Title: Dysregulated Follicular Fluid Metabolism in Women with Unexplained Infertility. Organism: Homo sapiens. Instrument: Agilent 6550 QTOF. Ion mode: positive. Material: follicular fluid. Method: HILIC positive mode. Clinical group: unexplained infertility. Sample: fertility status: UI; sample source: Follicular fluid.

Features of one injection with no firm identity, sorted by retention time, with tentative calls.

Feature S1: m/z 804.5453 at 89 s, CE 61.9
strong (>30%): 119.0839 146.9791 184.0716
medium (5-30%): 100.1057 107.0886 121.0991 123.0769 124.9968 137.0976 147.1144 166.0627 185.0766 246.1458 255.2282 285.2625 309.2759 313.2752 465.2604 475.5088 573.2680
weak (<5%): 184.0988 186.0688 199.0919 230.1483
Best ion formula, uncertain: C44H80NNaO8P+.
Peak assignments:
  119.0839 C9H11+
  121.0991 C9H13+
  123.0769 C6H12NaO+
  147.1144 C11H15+
  166.0627 C12H8N+
  230.1483 C13H21NNaO+
  246.1458 C15H20NO2+
  255.2282 C16H31O2+
  309.2759 C20H37O2+

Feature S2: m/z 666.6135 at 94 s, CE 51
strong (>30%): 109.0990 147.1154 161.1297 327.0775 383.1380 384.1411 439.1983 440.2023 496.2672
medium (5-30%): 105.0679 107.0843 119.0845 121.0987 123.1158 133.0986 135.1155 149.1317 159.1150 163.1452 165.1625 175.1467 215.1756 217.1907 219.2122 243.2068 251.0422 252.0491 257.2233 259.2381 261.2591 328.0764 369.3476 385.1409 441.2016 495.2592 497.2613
Best ion formula, uncertain: C45H80NO2+. Much of the strong signal is not assigned to this ion.

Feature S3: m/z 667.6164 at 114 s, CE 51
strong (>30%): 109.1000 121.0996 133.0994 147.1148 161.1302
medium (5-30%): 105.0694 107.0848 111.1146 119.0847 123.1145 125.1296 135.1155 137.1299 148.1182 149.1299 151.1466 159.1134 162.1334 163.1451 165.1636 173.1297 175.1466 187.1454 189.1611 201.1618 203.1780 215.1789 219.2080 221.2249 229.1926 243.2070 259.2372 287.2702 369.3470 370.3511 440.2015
Small ions: 151.1466 C11H19+, 147.1148 C11H15+, 135.1155 C10H15+, 133.0994 C10H13+, 121.0996 C9H13+, 109.1000 C8H13+. Formula: undetermined. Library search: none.

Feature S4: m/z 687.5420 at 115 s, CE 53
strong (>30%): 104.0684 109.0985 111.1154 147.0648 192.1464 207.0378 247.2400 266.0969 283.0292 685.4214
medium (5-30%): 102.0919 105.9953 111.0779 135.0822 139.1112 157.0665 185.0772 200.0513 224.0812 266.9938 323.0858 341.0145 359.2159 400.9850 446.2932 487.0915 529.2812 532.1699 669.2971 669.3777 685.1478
Small ions: 147.0648 C7H7N4+, 111.1154 C8H15+. Formula: undetermined. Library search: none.

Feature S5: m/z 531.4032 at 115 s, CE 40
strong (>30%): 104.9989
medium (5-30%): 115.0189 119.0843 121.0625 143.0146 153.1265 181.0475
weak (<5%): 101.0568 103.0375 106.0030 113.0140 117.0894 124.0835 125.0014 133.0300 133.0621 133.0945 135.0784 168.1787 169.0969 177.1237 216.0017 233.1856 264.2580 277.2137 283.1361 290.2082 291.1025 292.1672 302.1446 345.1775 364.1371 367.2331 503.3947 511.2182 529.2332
Small ions: 119.0843 C9H11+. Tentative formulas, best first: C30H59O5S+ (49% of fragment height). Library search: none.

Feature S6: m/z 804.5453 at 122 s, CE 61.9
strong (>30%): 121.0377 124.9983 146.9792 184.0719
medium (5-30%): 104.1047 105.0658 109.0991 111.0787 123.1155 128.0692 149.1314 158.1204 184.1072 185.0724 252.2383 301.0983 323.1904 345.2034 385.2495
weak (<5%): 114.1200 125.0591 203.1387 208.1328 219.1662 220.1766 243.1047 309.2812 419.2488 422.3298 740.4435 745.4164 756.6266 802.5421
Likely the lipid PC 38:7 (C46H78NO8P, [M+H]+). This scan alone may not settle the call.
Peak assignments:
  109.0991 C8H13+
  111.0787 C7H11O+
  123.1155 C9H15+
  124.9983 C2H6O4P+
  128.0692 C6H10NO2+
  149.1314 C11H17+
  184.0719 C5H15NO4P+
  184.1072 C6H19NO3P+
  301.0983 C24H13+

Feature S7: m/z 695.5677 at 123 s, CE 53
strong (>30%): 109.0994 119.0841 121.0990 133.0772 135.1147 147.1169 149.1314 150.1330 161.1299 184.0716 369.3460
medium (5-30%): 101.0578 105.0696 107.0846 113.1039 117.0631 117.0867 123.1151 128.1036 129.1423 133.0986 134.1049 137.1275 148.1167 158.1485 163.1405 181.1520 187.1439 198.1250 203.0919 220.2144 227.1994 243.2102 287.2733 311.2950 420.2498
Small ions: 123.1151 C9H15+, 119.0841 C9H11+, 107.0846 C8H11+. Formula: undetermined. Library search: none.

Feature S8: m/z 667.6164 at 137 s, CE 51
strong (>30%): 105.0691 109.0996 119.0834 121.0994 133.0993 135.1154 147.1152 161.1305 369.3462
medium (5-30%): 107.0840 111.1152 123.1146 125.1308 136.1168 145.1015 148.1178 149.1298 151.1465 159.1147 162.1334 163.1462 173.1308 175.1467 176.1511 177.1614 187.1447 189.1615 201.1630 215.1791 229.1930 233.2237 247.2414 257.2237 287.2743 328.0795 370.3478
Small ions: 173.1308 C13H17+, 163.1462 C12H19+, 161.1305 C12H17+, 159.1147 C12H15+, 151.1465 C11H19+, 147.1152 C11H15+, 135.1154 C10H15+, 133.0993 C10H13+, 125.1308 C9H17+, 121.0994 C9H13+, 111.1152 C8H15+, 109.0996 C8H13+, 107.0840 C8H11+, 105.0691 C8H9+. Tentative formulas, best first: C46H83S+ (74% of fragment height). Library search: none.

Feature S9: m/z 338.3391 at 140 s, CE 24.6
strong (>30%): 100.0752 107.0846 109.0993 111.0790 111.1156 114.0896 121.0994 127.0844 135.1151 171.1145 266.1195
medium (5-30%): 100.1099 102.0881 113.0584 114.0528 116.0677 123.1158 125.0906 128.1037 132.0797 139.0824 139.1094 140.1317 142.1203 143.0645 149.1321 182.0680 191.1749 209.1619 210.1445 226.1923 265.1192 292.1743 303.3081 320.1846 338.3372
Composition C22H44NO+; not identified further.

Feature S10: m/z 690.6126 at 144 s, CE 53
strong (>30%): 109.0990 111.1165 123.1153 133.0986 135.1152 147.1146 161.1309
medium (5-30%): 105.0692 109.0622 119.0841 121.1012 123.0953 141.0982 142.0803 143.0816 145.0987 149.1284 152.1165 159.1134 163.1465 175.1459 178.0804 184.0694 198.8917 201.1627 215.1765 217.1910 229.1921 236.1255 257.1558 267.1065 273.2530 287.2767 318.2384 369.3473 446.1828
Likely formula C47H76O2 ([M+NH4]+, ion C47H80NO2+). This scan alone may not settle the call.
Peak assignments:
  105.0692 C8H9+
  109.0990 C8H13+
  111.1165 C8H15+
  119.0841 C9H11+
  123.1153 C9H15+
  135.1152 C10H15+
  145.0987 C11H13+
  147.1146 C11H15+
  161.1309 C12H17+
  163.1465 C12H19+
  175.1459 C13H19+
  215.1765 C16H23+
  229.1921 C17H25+
  318.2384 C20H32NO2+
  369.3473 C27H45+

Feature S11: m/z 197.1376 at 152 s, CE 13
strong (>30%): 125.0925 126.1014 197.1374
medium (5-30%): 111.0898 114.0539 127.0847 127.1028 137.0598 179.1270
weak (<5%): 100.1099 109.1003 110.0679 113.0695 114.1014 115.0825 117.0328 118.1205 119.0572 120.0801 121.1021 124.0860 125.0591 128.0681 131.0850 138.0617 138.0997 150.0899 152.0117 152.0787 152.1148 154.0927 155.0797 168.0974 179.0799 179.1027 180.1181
Neutral losses: H2O to 179.1270. Small ions: 150.0899 C9H12NO+, 127.0847 C6H11N2O+, 126.1014 C6H12N3+. Formula: undetermined. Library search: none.

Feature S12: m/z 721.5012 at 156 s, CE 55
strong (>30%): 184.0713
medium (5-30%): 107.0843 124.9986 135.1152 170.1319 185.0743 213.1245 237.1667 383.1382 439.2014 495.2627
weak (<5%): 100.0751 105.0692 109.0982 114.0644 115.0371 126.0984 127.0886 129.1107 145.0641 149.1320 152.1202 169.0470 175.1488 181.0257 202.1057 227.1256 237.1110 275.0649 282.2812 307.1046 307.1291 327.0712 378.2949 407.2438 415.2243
Small ions: 135.1152 C10H15+, 107.0843 C8H11+. Formula: undetermined. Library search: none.

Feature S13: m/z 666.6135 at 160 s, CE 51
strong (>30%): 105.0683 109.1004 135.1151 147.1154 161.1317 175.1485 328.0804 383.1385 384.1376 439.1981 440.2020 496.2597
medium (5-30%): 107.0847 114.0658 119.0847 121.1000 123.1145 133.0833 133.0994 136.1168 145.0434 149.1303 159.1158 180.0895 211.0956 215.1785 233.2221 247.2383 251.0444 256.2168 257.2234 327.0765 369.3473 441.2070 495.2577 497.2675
Best ion formula, uncertain: C45H80NO2+. Much of the strong signal is not assigned to this ion.

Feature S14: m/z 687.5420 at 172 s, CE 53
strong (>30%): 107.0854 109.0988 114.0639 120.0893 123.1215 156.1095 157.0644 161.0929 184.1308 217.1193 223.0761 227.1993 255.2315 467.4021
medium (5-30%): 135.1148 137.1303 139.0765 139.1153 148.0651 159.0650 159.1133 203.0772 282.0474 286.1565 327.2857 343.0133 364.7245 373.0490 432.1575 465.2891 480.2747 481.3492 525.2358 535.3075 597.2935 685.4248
Best ion formula, uncertain: C45H76KO2+. This ion alone may not settle the call. Much of the strong signal is not assigned to this ion.

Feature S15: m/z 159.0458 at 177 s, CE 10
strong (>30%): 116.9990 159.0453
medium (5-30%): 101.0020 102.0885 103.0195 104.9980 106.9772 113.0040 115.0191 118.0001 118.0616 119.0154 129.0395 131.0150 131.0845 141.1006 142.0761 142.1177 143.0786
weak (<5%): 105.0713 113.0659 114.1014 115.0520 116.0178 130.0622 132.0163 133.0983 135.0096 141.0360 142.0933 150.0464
Neutral losses: C2H4 to 131.0150, C3H6 to 116.9990, C2H6O to 113.0040. Formula: undetermined. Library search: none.

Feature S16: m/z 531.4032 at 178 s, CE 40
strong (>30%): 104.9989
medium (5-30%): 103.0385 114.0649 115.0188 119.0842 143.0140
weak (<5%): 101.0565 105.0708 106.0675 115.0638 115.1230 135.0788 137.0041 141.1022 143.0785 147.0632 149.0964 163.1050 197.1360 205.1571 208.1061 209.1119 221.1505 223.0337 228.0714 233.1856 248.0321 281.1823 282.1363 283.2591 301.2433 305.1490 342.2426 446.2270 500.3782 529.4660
Small ions: 119.0842 C9H11+, 114.0649 C4H8N3O+. Formula: undetermined. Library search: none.
